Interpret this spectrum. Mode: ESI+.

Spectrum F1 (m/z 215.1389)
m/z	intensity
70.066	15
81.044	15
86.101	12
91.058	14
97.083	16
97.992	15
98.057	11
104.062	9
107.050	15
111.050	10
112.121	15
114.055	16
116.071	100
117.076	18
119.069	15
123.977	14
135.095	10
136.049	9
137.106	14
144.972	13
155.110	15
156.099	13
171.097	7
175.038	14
Likely formula C10H18N2O3 ([M+H]+, ion C10H19N2O3+). Much of the strong signal is not assigned to this ion. RT 1.2 min.

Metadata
Study organism: Homo sapiens
Acquired on: maXis
Preparation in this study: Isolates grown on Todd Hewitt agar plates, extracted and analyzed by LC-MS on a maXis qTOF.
Run details: material: clinical isolate from cystic fibrosis patient; medium: Todd Hewitt agar
Project: CF Strains Todd Hewitt Agar
